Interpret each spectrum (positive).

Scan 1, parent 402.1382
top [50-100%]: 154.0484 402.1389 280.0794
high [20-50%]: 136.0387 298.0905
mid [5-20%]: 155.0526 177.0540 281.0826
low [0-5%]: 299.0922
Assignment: C17H24NO10+; most likely C17H23NO10 as [M+H]+. No structure assigned. Confidence 0.80. Elutes at 83 s.
Chance of each structure for C17H23NO10 [M+H]+: CC(C)(OC1OC(COC(=O)c2cc(N)ccc2O)C(O)C(O)C1O)C(=O)O (in silico): 0.16; CC(CC(=O)O)OC1OC(COC(=O)c2cc(N)ccc2O)C(O)C(O)C1O (in silico): 0.03; none of these: 0.81
Peak assignments: 136.0387 = C7H6NO2+; 154.0484 = C7H8NO3+; 177.0540 = C10H9O3+; 280.0794 = C13H14NO6+ (C4H10O4 lost); 298.0905 = C13H16NO7+ (C4H8O3 lost); 402.1389 = C17H24NO10+ precursor

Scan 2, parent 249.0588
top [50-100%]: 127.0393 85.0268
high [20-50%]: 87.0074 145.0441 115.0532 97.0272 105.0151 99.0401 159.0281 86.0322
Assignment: Composition C9H13O8+; not identified further. A better scan would help confirm this. Elutes at 84 s.

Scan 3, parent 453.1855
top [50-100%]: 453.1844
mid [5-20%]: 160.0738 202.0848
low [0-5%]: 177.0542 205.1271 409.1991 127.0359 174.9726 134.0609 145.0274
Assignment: C21H29N2O9+; most likely C21H28N2O9 as [M+H]+. No structure assigned. A better scan would help confirm this. Confidence 0.89. Elutes at 84 s.
Chance of each structure for C21H28N2O9 [M+H]+: CN(C)CCc1c[nH]c2ccc(OC3OC(COC(=O)CC(=O)O)C(O)C(O)C3O)cc12 (in silico): 0.10; CN(C)CCc1c[nH]c2cccc(OC3OC(COC(=O)CC(=O)O)C(O)C(O)C3O)c12 (in silico): 0.05; none of these: 0.85
Peak assignments: 145.0274 = C9H5O2+; 160.0738 = C10H10NO+; 177.0542 = C10H9O3+; 202.0848 = C12H12NO2+; 453.1844 = C21H29N2O9+ precursor

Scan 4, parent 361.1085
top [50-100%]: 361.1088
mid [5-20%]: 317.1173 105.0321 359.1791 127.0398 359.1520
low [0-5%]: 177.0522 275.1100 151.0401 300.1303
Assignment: Tentative composition C13H22NaO10+. Another ion of the same compound would help confirm this. Confidence 0.70. Elutes at 86 s.
Peak assignments: 127.0398 = C6H7O3+; 317.1173 = C12H22NaO8+ (CO2 lost); 361.1088 = C13H22NaO10+ precursor

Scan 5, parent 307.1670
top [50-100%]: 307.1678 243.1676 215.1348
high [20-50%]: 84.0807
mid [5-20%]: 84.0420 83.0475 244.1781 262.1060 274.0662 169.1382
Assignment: By mass alone: 84.0807 C5H10N+. Elutes at 87 s.

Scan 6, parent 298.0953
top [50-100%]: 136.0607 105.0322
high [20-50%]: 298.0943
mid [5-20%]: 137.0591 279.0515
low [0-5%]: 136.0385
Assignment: Likely 5'-methylthioadenosine, CSCC1OC(n2cnc3c(N)ncnc32)C(O)C1O (C11H15N5O3S, [M+H]+). Confidence 0.77. Elutes at 88 s.
Chance of each structure for C11H15N5O3S [M+H]+: 5'-methylthioadenosine, CSCC1OC(n2cnc3c(N)ncnc32)C(O)C1O: 0.77; none of these: 0.23
Peak assignments: 105.0322 = C7H5O+ (C4H11N5O2S lost); 136.0385 = C7H6NO2+ (C4H10N4OS lost); 136.0607 = C5H6N5+ protonated adenine; 137.0591 = C8H9O2+ (C3H7N5OS lost); 298.0943 = C11H16N5O3S+ precursor

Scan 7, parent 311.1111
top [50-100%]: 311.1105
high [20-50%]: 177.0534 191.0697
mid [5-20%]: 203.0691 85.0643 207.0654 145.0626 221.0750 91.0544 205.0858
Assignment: Tentative composition C15H19O7+. Confidence 0.87. Elutes at 88 s.
Chance of each structure for C15H18O7 [M+H]+: COc1cc(C=CC(=O)C2OC(CO)C(O)C2O)ccc1O: 0.14; COc1cc(C=CC(=O)OC(CO)CO)ccc1OC(C)=O: 0.06; COCC12C3C4OC1(CC(C)=O)C2(C(=O)OC)C43C(=O)OC: 0.03; none of these: 0.77
Peak assignments: 85.0643 = C5H9O+; 91.0544 = C7H7+; 145.0626 = C10H9O+ (C5H10O6 lost); 177.0534 = C10H9O3+ (C5H10O4 lost); 191.0697 = C11H11O3+ (C4H8O4 lost); 203.0691 = C12H11O3+ (C3H8O4 lost); 205.0858 = C12H13O3+ (C3H6O4 lost); 207.0654 = C11H11O4+ (C4H8O3 lost); 311.1105 = C15H19O7+ precursor

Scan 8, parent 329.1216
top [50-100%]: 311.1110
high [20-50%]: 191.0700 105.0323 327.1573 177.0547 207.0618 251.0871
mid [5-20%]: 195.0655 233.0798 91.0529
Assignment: Tentative composition C15H21O8+. Confidence 0.68. Elutes at 88 s.
Peak assignments: 91.0529 = C7H7+; 105.0323 = C7H5O+; 177.0547 = C10H9O3+ (C5H12O5 lost); 191.0700 = C11H11O3+ (C4H10O5 lost); 195.0655 = C10H11O4+ (C5H10O4 lost); 207.0618 = C11H11O4+ (C4H10O4 lost); 233.0798 = C13H13O4+ (C2H8O4 lost); 251.0871 = C13H15O5+ (C2H6O3 lost); 311.1110 = C15H19O7+ (H2O lost)

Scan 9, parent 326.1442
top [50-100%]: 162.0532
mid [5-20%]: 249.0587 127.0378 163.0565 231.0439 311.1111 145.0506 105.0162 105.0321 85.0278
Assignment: Tentative composition C12H24NO9+. Confidence 0.89. Elutes at 88 s.
Peak assignments: 85.0278 = C4H5O2+; 105.0162 = C3H5O4+; 105.0321 = C7H5O+; 127.0378 = C6H7O3+ (C6H17NO6 lost); 162.0532 = C9H8NO2+ (C3H16O7 lost); 249.0587 = C9H13O8+ (C3H11NO lost)

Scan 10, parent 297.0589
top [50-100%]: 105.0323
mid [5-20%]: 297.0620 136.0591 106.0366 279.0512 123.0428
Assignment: Tentative composition C13H13O8+. Confidence 0.60. Elutes at 89 s.
Chance of each structure: 2-benzoyloxypropane-1,2,3-tricarboxylic acid, O=C(O)CC(CC(=O)O)(OC(=O)c1ccccc1)C(=O)O as [M+H]+: 0.04; 2-benzoyloxy-3,4,5-trihydroxyhexanedioic acid, O=C(OC(C(=O)O)C(O)C(O)C(O)C(=O)O)c1ccccc1 as [M+H-H2O]+: 0.04; 2-(2-benzoyloxy-2-oxoethyl)-2-hydroxybutanedioic acid, O=C(O)CC(O)(CC(=O)OC(=O)c1ccccc1)C(=O)O as [M+H]+: 0.04; none of these: 0.88
Peak assignments: 105.0323 = C7H5O+ (C6H8O7 lost); 123.0428 = C7H7O2+ (C6H6O6 lost)

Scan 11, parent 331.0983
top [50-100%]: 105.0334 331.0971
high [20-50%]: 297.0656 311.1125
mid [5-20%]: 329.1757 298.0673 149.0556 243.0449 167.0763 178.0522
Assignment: C12H20NaO9+; most likely C12H20O9 as [M+Na]+. No structure assigned. Another ion of the same compound would help confirm this. Confidence 0.83. Elutes at 89 s.
Peak assignments: 105.0334 = C7H5O+; 149.0556 = C7H10NaO2+ (C5H10O7 lost); 243.0449 = C8H12NaO7+ (C4H8O2 lost); 331.0971 = C12H20NaO9+ precursor

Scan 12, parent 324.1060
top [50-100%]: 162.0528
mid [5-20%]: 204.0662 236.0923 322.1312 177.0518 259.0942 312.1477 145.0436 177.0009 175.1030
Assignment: Tentative composition C15H18NO7+. Confidence 0.59. Elutes at 90 s.
Peak assignments: 162.0528 = C9H8NO2+ (C6H10O5 lost); 177.0009 = C5H5O7+ (C10H13N lost); 177.0518 = C10H9O3+ (C5H9NO4 lost); 204.0662 = C11H10NO3+ (C4H8O4 lost); 236.0923 = C12H14NO4+ (C3H4O3 lost)

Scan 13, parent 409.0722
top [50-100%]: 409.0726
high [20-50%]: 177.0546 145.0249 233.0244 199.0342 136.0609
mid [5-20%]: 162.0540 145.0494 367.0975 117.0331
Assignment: Likely O-Feruloylgalactaric acid, COc1cc(C=CC(=O)OC(C(=O)O)C(O)C(O)C(O)C(=O)O)ccc1O (C16H18O11, [M+Na]+). Class: Organooxygen compounds. A better scan would help confirm this. Confidence 0.80. Elutes at 91 s.
Chance of each structure for C16H18O11 [M+Na]+: O-Feruloylgalactaric acid, COc1cc(C=CC(=O)OC(C(=O)O)C(O)C(O)C(O)C(=O)O)ccc1O: 0.80; none of these: 0.20
Peak assignments: 117.0331 = C8H5O+; 145.0249 = C7H6NaO2+; 145.0494 = C6H9O4+; 177.0546 = C10H9O3+ feruloyl acylium; 199.0342 = C10H8NaO3+; 233.0244 = C6H10NaO8+ (C10H8O3 lost); 409.0726 = C16H18NaO11+ precursor

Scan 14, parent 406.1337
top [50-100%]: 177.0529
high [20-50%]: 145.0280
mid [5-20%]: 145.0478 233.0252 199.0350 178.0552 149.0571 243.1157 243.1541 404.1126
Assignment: Tentative composition C16H24NO11+. A better scan would help confirm this. Confidence 0.74. Elutes at 91 s.
Peak assignments: 145.0280 = C9H5O2+; 145.0478 = C6H9O4+; 149.0571 = C9H9O2+; 177.0529 = C10H9O3+; 233.0252 = C8H9O8+ (C8H15NO3 lost)

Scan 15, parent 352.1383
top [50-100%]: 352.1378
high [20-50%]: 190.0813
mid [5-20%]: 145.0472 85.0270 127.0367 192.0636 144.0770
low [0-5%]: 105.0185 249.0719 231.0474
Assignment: C17H22NO7+; most likely C17H21NO7 as [M+H]+. No structure assigned. A better scan would help confirm this. Confidence 0.89. Elutes at 92 s.
Chance of each structure for C17H21NO7 [M+H]+: Cn1c(=O)cc(COC2OC(CO)C(O)C(O)C2O)c2ccccc21 (in silico): 0.07; Cn1c(COC2OC(CO)C(O)C(O)C2O)cc(=O)c2ccccc21 (in silico): 0.06; none of these: 0.87
Peak assignments: 85.0270 = C4H5O2+; 105.0185 = C3H5O4+; 127.0367 = C6H7O3+; 145.0472 = C6H9O4+; 192.0636 = C10H10NO3+ (C7H12O4 lost); 231.0474 = C9H11O7+ (C8H11N lost); 249.0719 = C13H13O5+ (C4H9NO2 lost); 352.1378 = C17H22NO7+ precursor

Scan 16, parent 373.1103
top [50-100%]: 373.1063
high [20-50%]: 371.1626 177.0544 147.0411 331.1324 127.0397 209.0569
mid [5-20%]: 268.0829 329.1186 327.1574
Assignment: Tentative composition C14H22NaO10+. A better scan would help confirm this. Elutes at 92 s.

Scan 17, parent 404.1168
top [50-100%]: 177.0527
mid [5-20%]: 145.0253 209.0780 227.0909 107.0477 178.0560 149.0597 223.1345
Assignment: Likely O-Feruloylgalactaric acid, COc1cc(C=CC(=O)OC(C(=O)O)C(O)C(O)C(O)C(=O)O)ccc1O (C16H18O11, [M+NH4]+). Confidence 0.77. Elutes at 94 s.
Chance of each structure for C16H18O11 [M+NH4]+: O-Feruloylgalactaric acid, COc1cc(C=CC(=O)OC(C(=O)O)C(O)C(O)C(O)C(=O)O)ccc1O: 0.77; none of these: 0.23
Peak assignments: 107.0477 = C7H7O+; 149.0597 = C9H9O2+ (piece *C=Cc1ccc(O)c(OC)c1); 177.0527 = C10H9O3+ feruloyl acylium; 209.0780 = C11H13O4+ (C5H9NO7 lost); 227.0909 = C11H15O5+ (C5H7NO6 lost)

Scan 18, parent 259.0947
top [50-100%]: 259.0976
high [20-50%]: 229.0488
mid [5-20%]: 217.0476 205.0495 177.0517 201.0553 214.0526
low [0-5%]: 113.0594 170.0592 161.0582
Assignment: Tentative composition C15H15O4+. Confidence 0.86. Elutes at 94 s.
Peak assignments: 113.0594 = C6H9O2+ (C9H6O2 lost); 161.0582 = C10H9O2+ (C5H6O2 lost); 177.0517 = C10H9O3+ (C5H6O lost); 201.0553 = C12H9O3+ (C3H6O lost); 205.0495 = C11H9O4+ (C4H6 lost); 217.0476 = C12H9O4+ (C3H6 lost); 229.0488 = C13H9O4+ (C2H6 lost); 259.0976 = C15H15O4+ precursor

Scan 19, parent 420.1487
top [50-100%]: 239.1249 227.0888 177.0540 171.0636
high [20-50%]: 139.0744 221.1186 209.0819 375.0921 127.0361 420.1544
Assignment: Tentative composition C17H26NO11+. A better scan would help confirm this. Confidence 0.83. Elutes at 94 s.
Peak assignments: 139.0744 = C8H11O2+; 171.0636 = C8H11O4+; 177.0540 = C10H9O3+; 227.0888 = C11H15O5+ (C6H11NO6 lost); 239.1249 = C13H19O4+ (C4H7NO7 lost); 375.0921 = C15H19O11+ (C2H7N lost)

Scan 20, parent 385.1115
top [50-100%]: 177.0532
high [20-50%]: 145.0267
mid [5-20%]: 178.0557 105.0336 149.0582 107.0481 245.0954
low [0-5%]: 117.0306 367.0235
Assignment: C17H21O10+; most likely C17H20O10 as [M+H]+. No structure assigned. Confidence 0.86. Elutes at 95 s.
Chance of each structure for C17H20O10 [M+H]+: COC(=O)C=Cc1ccc(OC2OC(C(=O)O)C(O)C(O)C2O)c(OC)c1 (in silico): 0.16; none of these: 0.84
Peak assignments: 105.0336 = C7H5O+; 107.0481 = C7H7O+; 145.0267 = C9H5O2+; 149.0582 = C9H9O2+; 177.0532 = C10H9O3+

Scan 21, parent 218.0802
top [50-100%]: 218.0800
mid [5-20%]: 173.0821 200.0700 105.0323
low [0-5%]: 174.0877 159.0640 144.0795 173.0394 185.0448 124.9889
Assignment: Tentatively 2-(1-methyl-4-oxoquinolin-2-yl)acetic acid, Cn1c(CC(=O)O)cc(=O)c2ccccc21 (C12H11NO3, [M+H]+). Confidence 0.52. Elutes at 97 s.
Chance of each structure for C12H11NO3 [M+H]+: 2-(1-methyl-4-oxoquinolin-2-yl)acetic acid, Cn1c(CC(=O)O)cc(=O)c2ccccc21: 0.52; 2-(1-methyl-2-oxoquinolin-4-yl)acetic acid, Cn1c(=O)cc(CC(=O)O)c2ccccc21: 0.06; none of these: 0.42
Peak assignments: 105.0323 = C7H5O+ (C5H7NO2 lost); 144.0795 = C10H10N+ (C2H2O3 lost); 200.0700 = C12H10NO2+ (H2O lost); 218.0800 = C12H12NO3+ precursor

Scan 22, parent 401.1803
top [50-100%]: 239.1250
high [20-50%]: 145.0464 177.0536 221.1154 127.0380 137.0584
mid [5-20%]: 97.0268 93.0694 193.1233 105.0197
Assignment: C19H29O9+; most likely C19H28O9 as [M+H]+. No structure assigned. Confidence 0.78. Elutes at 100 s.
Peak assignments: 93.0694 = C7H9+; 97.0268 = C5H5O2+; 127.0380 = C6H7O3+; 137.0584 = C8H9O2+; 177.0536 = C10H9O3+; 221.1154 = C13H17O3+ (C6H12O6 lost); 239.1250 = C13H19O4+ (C6H10O5 lost)

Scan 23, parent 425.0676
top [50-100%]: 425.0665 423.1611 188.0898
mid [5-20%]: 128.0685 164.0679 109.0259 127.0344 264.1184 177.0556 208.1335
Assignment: Tentative composition C16H18NaO12+. Another ion of the same compound would help confirm this. Elutes at 100 s.

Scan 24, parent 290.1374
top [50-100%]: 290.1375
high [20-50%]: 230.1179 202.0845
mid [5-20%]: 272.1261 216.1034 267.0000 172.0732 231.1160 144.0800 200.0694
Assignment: C16H20NO4+; most likely C16H19NO4 as [M+H]+. No structure assigned. A better scan would help confirm this. Confidence 0.74. Elutes at 101 s.
Peak assignments: 144.0800 = C10H10N+ (C6H10O4 lost); 172.0732 = C11H10NO+ (C5H10O3 lost); 200.0694 = C12H10NO2+ (C4H10O2 lost); 202.0845 = C12H12NO2+ (C4H8O2 lost); 230.1179 = C14H16NO2+ (C2H4O2 lost); 272.1261 = C16H18NO3+ (H2O lost); 290.1375 = C16H20NO4+ precursor

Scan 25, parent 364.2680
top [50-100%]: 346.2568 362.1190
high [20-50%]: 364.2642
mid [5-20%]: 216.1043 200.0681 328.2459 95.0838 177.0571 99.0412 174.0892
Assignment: C18H38NO6+; most likely C18H37NO6 as [M+H]+. No structure assigned. A better scan would help confirm this. Confidence 0.72. Elutes at 104 s.
Peak assignments: 95.0838 = C7H11+; 174.0892 = C11H12NO+ (C7H26O5 lost); 328.2459 = C18H34NO4+ (2 H2O lost); 346.2568 = C18H36NO5+ (H2O lost); 364.2642 = C18H38NO6+ precursor

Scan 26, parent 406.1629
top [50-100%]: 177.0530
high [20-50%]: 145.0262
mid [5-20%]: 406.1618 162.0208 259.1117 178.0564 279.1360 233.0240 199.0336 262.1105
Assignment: Tentative composition C15H29NNaO10+. Another ion of the same compound would help confirm this. Confidence 0.81. Elutes at 105 s.
Peak assignments: 177.0530 = C10H9O3+; 233.0240 = C6H10NaO8+ (C9H19NO2 lost); 259.1117 = C10H20NaO6+ (C5H9NO4 lost); 406.1618 = C15H29NNaO10+ precursor

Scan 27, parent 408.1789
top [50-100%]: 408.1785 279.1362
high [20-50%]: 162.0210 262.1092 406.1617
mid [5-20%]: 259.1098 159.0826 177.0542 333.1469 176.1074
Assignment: Tentatively CCCC(CCO)SCC(NC(=O)CCC(N)C(=O)O)C(=O)NCC(=O)O or a related isomer (C16H29N3O7S, [M+H]+). Confidence 0.51. Elutes at 106 s.
Chance of each structure for C16H29N3O7S [M+H]+: CCCC(CCO)SCC(NC(=O)CCC(N)C(=O)O)C(=O)NCC(=O)O: 0.23; none of these: 0.77
Peak assignments: 159.0826 = C8H15OS+; 162.0210 = C5H8NO3S+; 177.0542 = C10H9O3+; 259.1098 = C11H19N2O3S+ (C5H11NO4 lost); 262.1092 = C11H20NO4S+ (C5H10N2O3 lost); 279.1362 = C11H23N2O4S+ (C5H7NO3 lost); 333.1469 = C14H25N2O5S+ (C2H5NO2 lost); 408.1785 = C16H30N3O7S+ precursor

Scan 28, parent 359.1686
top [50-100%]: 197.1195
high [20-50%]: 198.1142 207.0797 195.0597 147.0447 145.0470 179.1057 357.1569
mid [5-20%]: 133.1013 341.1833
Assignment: Tentative composition C17H27O8+. A better scan would help confirm this. Much of the strong signal is not assigned to this ion. Elutes at 107 s.

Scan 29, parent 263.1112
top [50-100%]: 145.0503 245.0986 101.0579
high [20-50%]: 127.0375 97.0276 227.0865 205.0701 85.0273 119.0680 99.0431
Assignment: Tentative composition C11H19O7+. Confidence 0.80. Elutes at 107 s.
Chance of each structure for C11H18O7 [M+H]+: CC(=O)OC1OC(C(O)CO)C2OC(C)(C)OC12: 0.15; CC(=O)OC1C(C(O)CO)OC2OC(C)(C)OC21: 0.08; none of these: 0.77
Peak assignments: 85.0273 = C4H5O2+ (C7H14O5 lost); 97.0276 = C5H5O2+ (C6H14O5 lost); 99.0431 = C5H7O2+ (C6H12O5 lost); 101.0579 = C5H9O2+ (C6H10O5 lost); 119.0680 = C5H11O3+ (C6H8O4 lost); 127.0375 = C6H7O3+ (C5H12O4 lost); 205.0701 = C8H13O6+ (C3H6O lost); 245.0986 = C11H17O6+ (H2O lost)

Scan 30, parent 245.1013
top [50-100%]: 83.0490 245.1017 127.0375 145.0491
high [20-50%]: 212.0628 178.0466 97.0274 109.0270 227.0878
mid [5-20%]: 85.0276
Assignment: Tentative composition C11H17O6+. Confidence 0.83. Elutes at 108 s.
Peak assignments: 83.0490 = C5H7O+ (C6H10O5 lost); 85.0276 = C4H5O2+ (C7H12O4 lost); 97.0274 = C5H5O2+ (C6H12O4 lost); 109.0270 = C6H5O2+ (C5H12O4 lost); 127.0375 = C6H7O3+ (C5H10O3 lost); 145.0491 = C6H9O4+ (C5H8O2 lost); 227.0878 = C11H15O5+ (H2O lost); 245.1017 = C11H17O6+ precursor

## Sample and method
Source: Citrus sinensis
Acquired on: maXis 4G
Preparation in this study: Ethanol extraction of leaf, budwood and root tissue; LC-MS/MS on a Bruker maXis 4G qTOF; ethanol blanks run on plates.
Run details: disease rating: 5; extract: ethanol; material: Roots; genotype: rootstock Swingle; setting: orchard grove; strain: Valencia scion
Project: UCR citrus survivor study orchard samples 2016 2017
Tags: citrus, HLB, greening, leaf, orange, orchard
